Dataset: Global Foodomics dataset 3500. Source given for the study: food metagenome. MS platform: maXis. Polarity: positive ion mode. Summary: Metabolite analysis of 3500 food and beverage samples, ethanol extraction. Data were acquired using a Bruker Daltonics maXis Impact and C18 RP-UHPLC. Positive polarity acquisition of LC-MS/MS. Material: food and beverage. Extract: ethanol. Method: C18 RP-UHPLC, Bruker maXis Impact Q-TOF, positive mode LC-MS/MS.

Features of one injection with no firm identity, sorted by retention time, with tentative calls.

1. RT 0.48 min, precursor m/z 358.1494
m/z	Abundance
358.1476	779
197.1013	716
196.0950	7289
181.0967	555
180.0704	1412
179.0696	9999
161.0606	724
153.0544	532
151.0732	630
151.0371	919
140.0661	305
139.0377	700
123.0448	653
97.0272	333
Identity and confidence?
Best ion formula, uncertain: C16H24NO8+.
Peak assignments: 123.0448 = C7H7O2+ | 139.0377 = C7H7O3+ | 151.0371 = C8H7O3+ | 151.0732 = C9H11O2+ | 153.0544 = C8H9O3+ | 179.0696 = C10H11O3+ | 196.0950 = C10H14NO3+ | 358.1476 = C16H24NO8+ precursor

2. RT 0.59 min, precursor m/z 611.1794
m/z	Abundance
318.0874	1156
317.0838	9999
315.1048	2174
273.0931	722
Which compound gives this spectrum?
Ion C22H36NaO18+, likely [2M+Na]+ of C11H18O9; structure open. This ion alone may not settle the call.

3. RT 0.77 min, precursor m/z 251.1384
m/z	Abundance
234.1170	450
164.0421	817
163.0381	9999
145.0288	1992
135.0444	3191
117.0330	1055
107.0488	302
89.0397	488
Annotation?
[M+H]+ of C13H18N2O3, probably Caffeoyl putrescin, NCCCCNC(=O)C=Cc1ccc(O)c(O)c1. Class: Cinnamic acids and derivatives.
Chance of each structure for C13H18N2O3 [M+H]+: Caffeoyl putrescin, NCCCCNC(=O)C=Cc1ccc(O)c(O)c1: 88% | not listed: 12%
Peak assignments: 89.0397 = C7H5+ | 117.0330 = C8H5O+ | 135.0444 = C8H7O2+ from *C=Cc1ccc(O)c(O)c1 | 163.0381 = C9H7O3+ caffeoyl acylium

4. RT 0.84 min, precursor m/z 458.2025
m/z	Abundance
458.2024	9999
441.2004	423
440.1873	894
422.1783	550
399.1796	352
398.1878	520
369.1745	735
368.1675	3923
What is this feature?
Tentative formulas, best first: C21H32NO10+, score 0.37. Losses from the precursor: H2O to 440.1873, 2 H2O to 422.1783.

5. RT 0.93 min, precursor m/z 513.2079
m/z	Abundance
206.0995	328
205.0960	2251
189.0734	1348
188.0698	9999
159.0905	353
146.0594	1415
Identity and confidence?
Tentative formulas, best first: C23H33N2O11+, score 0.09.

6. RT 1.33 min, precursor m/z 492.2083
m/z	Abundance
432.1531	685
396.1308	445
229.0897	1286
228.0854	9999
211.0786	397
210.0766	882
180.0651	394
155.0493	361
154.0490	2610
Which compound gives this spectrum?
Tentative formulas, best first: C21H34NO12+, score 0.32.

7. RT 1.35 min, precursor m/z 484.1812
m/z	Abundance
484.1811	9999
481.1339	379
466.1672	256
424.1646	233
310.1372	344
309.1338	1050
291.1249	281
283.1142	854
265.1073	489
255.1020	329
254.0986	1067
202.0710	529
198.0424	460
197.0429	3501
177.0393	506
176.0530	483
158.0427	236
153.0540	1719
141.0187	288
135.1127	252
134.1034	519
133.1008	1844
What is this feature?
Fragments with one fitting formula: 133.1008 C10H13+.

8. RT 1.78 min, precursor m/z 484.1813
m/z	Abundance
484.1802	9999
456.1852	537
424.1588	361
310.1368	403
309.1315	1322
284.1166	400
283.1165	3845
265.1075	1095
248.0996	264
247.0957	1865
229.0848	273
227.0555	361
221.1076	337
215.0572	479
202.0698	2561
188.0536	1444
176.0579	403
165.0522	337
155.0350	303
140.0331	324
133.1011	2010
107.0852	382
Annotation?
Tentative formulas, best first: C22H30NO11+, score 0.37. Losses from the precursor: CO to 456.1852. Fragments with one fitting formula: 133.1011 C10H13+, 107.0852 C8H11+.

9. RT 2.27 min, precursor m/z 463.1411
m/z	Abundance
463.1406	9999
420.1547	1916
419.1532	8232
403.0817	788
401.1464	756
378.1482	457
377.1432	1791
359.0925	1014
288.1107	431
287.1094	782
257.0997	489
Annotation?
Best ion formula, uncertain: C19H27O13+. This ion alone may not settle the call.
Peak assignments: 257.0997 = C12H17O6+ | 287.1094 = C13H19O7+ | 359.0925 = C15H19O10+ | 377.1432 = C16H25O10+ | 403.0817 = C16H19O12+ | 419.1532 = C18H27O11+ | 463.1406 = C19H27O13+ precursor

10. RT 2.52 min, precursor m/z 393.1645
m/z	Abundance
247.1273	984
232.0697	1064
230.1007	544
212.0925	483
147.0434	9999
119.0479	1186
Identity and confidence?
Tentative formulas, best first: C19H25N2O7+, score 0.28.

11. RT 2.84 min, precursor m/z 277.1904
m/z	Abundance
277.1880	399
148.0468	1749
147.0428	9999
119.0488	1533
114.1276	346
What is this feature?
Ion C16H25N2O2+, likely [M+H]+ of C16H24N2O2; structure open. Class: Cinnamic acids and derivatives.
Chance of each structure for C16H24N2O2 [M+H]+: NCCCCCCCNC(=O)C=Cc1ccc(O)cc1 (in silico): 5% | CN(C)CCCCCNC(=O)C=Cc1ccc(O)cc1 (in silico): 5% | CCN(CC)CCCNC(=O)C=Cc1ccc(O)cc1: 5% | not listed: 85%
Peak assignments: 119.0488 = C8H7O+ | 147.0428 = C9H7O2+ | 277.1880 = C16H25N2O2+ precursor

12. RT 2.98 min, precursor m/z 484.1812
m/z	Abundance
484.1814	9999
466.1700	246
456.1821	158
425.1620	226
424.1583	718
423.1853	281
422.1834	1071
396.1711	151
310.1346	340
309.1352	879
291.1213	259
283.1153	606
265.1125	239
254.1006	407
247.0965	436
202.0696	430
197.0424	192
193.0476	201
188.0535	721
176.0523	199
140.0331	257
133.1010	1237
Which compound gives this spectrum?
Losses from the precursor: H2O to 466.1700, CO to 456.1821, C2H4O2 to 424.1583. Fragments with one fitting formula: 133.1010 C10H13+.

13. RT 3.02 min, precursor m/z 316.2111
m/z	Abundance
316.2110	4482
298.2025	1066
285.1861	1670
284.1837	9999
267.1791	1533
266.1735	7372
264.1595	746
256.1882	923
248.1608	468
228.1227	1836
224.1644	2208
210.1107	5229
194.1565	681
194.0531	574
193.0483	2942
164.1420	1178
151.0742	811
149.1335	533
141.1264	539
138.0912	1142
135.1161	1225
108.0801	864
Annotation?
Best ion formula, uncertain: C16H30NO5+.
Peak assignments: 108.0801 = C7H10N+ | 135.1161 = C10H15+ | 138.0912 = C8H12NO+ | 141.1264 = C9H17O+ | 151.0742 = C9H11O2+ | 164.1420 = C11H18N+ | 224.1644 = C13H22NO2+ | 228.1227 = C11H18NO4+ | 256.1882 = C14H26NO3+ | 264.1595 = C15H22NO3+ | 266.1735 = C15H24NO3+ | 284.1837 = C15H26NO4+ | 298.2025 = C16H28NO4+ | 316.2110 = C16H30NO5+ precursor

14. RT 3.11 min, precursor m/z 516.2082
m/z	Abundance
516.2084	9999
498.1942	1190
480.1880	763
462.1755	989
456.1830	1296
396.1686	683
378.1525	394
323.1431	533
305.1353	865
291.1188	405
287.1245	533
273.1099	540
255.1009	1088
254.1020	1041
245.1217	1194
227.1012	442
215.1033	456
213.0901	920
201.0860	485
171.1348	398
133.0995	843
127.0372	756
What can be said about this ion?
Losses from the precursor: H2O to 498.1942, 2 H2O to 480.1880, 3 H2O to 462.1755, C2H4O2 to 456.1830.

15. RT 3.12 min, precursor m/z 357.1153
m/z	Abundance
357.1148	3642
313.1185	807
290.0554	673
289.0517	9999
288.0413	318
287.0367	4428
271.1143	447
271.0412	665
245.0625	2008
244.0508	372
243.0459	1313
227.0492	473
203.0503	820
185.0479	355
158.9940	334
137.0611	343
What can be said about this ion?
Ion C14H22NaO9+, likely [M+Na]+ of C14H22O9; structure open.
Chance of each structure for C14H22O9 [M+Na]+: C=CC(C)(C)OC1OC(COC(=O)CC(=O)O)C(O)C(O)C1O (in silico): 9% | CC(C)=CCOC1OC(COC(=O)CC(=O)O)C(O)C(O)C1O (in silico): 3% | not listed: 88%
Peak assignments: 203.0503 = C6H12NaO6+ | 227.0492 = C8H12NaO6+ | 243.0459 = C8H12NaO7+ | 271.1143 = C11H20NaO6+ | 287.0367 = C9H12NaO9+ | 289.0517 = C9H14NaO9+ | 357.1148 = C14H22NaO9+ precursor

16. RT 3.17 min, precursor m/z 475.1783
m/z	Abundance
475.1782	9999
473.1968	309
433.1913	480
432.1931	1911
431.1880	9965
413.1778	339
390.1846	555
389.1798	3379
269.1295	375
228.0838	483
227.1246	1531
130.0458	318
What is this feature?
Ion C19H32NaO12+, likely [M+Na]+ of C19H32O12; structure open.
Peak assignments: 431.1880 = C18H32NaO10+ | 475.1782 = C19H32NaO12+ precursor

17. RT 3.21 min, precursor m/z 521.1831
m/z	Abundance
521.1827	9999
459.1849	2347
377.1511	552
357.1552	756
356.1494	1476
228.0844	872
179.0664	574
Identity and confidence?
Ion C20H34NaO14+, likely [M+Na]+ of C20H34O14; structure open. A better scan would help confirm this.
Chance of each structure for C20H34O14 [M+Na]+: CC(C)OC1OC(COC(=O)CC(C)(O)CC(=O)O)C(O)C(OC2OCC(O)C(O)C2O)C1O (in silico): 5% | CC(C)OC1OC(COC(=O)CC(C)(O)CC(=O)O)C(O)C(O)C1OC1OCC(O)(CO)C1O (in silico): 5% | not listed: 90%
Peak assignments: 179.0664 = C8H12NaO3+ | 357.1552 = C17H25O8+ | 459.1849 = C19H32NaO11+ | 521.1827 = C20H34NaO14+ precursor

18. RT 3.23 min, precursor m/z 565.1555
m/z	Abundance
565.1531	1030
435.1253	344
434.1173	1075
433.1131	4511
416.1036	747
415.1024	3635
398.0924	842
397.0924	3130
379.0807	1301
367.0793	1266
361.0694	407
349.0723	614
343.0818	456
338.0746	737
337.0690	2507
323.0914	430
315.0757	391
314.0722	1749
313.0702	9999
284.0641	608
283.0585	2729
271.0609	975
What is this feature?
Tentatively O=c1cc(-c2ccc(O)cc2)oc2c(C3OC(CO)C(O)C(O)C3OC3OC(CO)C(O)C3O)c(O)cc(O)c12 or a related isomer (C26H28O14, [M+H]+). Class: Flavonoids.
Chance of each structure for C26H28O14 [M+H]+: Isovitexin 2''-O-arabinoside, O=c1cc(-c2ccc(O)cc2)oc2cc(O)c(C3OC(CO)C(O)C(O)C3OC3OCC(O)C(O)C3O)c(O)c12: 10% | O=c1cc(-c2ccc(O)cc2)oc2c(C3OC(CO)C(O)C(O)C3OC3OCC(O)C(O)C3O)c(O)cc(O)c12: 6% | O=c1cc(-c2ccc(O)cc2)oc2c(C3OC(CO)C(O)C(O)C3OC3OC(CO)C(O)C3O)c(O)cc(O)c12: 4% | not listed: 80%
Peak assignments: 271.0609 = C15H11O5+ | 283.0585 = C16H11O5+ | 313.0702 = C17H13O6+ | 323.0914 = C19H15O5+ | 337.0690 = C19H13O6+ | 343.0818 = C18H15O7+ | 349.0723 = C13H17O11+ | 367.0793 = C20H15O7+ | 433.1131 = C21H21O10+ | 565.1531 = C26H29O14+ precursor

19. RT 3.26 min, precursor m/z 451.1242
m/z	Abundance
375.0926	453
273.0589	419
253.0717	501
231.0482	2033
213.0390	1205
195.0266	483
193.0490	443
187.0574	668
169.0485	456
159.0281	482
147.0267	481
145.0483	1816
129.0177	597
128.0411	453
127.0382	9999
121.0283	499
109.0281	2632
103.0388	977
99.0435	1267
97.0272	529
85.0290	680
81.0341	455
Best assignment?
Ion C21H23O11+, likely [M+H]+ of C21H22O11; structure open. A better scan would help confirm this.
Chance of each structure for C21H22O11 [M+H]+: Astilbin, CC1OC(OC2C(=O)c3c(O)cc(O)cc3OC2c2ccc(O)c(O)c2)C(O)C(O)C1O: 18% | OCC1OC(OC2=Cc3c(O)cc(O)cc3OC2c2ccc(O)c(O)c2)C(O)C(O)C1O: 3% | not listed: 79%
Peak assignments: 81.0341 = C5H5O+ | 85.0290 = C4H5O2+ | 97.0272 = C5H5O2+ | 99.0435 = C5H7O2+ | 103.0388 = C4H7O3+ | 109.0281 = C6H5O2+ | 121.0283 = C7H5O2+ | 127.0382 = C6H7O3+ | 129.0177 = C5H5O4+ | 145.0483 = C6H9O4+ | 147.0267 = C5H7O5+ | 159.0281 = C6H7O5+ | 169.0485 = C8H9O4+ | 187.0574 = C8H11O5+ | 193.0490 = C10H9O4+ | 195.0266 = C9H7O5+ | 213.0390 = C9H9O6+ | 231.0482 = C9H11O7+ | 253.0717 = C12H13O6+ | 273.0589 = C11H13O8+ | 375.0926 = C15H19O11+

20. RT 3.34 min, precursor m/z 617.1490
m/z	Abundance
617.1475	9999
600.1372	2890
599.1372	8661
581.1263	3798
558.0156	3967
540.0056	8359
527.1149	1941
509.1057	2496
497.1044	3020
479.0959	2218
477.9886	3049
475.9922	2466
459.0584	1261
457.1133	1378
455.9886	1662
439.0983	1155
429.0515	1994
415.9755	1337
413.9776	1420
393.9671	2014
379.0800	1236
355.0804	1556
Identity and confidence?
[M+Na]+ of C27H30O15; best candidate, uncertain: Vicenin 2, O=c1cc(-c2ccc(O)cc2)oc2c(C3OC(CO)C(O)C(O)C3O)c(O)c(C3OC(CO)C(O)C(O)C3O)c(O)c12.
Chance of each structure for C27H30O15 [M+Na]+: Vicenin 2, O=c1cc(-c2ccc(O)cc2)oc2c(C3OC(CO)C(O)C(O)C3O)c(O)c(C3OC(CO)C(O)C(O)C3O)c(O)c12: 64% | O=c1c(-c2ccc(O)cc2)coc2c(C3OC(CO)C(O)C(O)C3O)c(O)c(C3OC(CO)C(O)C(O)C3O)c(O)c12: 17% | chrysoeriol C-hexoside-C-pentoside, COc1cc(-c2cc(=O)c3c(O)cc(O)c(C4OC(CO)C(O)C(O)C4O)c3o2)cc(C2OC(O)C(O)C2CO)c1O: 5% | not listed: 14%
Peak assignments: 599.1372 = C27H28NaO14+ | 617.1475 = C27H30NaO15+ precursor

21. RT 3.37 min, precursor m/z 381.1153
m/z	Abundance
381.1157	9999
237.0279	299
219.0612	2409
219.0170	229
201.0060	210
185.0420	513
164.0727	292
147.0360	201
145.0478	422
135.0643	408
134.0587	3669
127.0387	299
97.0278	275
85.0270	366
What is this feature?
Ion C16H22NaO9+, likely [M+Na]+ of C16H22O9; structure open.

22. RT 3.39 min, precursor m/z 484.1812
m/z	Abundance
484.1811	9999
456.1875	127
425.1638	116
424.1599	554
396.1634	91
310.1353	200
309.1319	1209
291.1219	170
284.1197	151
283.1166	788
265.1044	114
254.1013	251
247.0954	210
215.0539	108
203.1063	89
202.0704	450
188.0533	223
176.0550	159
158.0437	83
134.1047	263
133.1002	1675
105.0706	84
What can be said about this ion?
Losses from the precursor: C2H4O2 to 424.1599.
